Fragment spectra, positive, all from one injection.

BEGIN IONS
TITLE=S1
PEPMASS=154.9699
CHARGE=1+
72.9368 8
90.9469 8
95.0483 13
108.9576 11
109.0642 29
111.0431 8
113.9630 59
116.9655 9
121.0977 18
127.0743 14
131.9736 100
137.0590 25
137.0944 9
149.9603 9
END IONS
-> Reads as inorganic or metal-containing ion. Eluted at 109 s.

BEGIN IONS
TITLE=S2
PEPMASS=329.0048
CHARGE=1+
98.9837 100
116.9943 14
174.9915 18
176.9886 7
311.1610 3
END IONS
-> Best ion formula, uncertain: C9H19Cl3O4P+. What was isolated is the M+2 isotope of that ion. Eluted at 52 s.

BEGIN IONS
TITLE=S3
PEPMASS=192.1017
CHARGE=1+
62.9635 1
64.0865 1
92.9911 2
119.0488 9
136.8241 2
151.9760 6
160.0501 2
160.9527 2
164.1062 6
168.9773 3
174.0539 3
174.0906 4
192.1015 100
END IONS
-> Losses from the precursor: H2O to 174.0906, CO to 164.1062. Composition C11H14NO2+; not identified further. Eluted at 103 s.

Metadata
Acquired on: LTQ Orbitrap Elite
Run type: pooled QC
Project: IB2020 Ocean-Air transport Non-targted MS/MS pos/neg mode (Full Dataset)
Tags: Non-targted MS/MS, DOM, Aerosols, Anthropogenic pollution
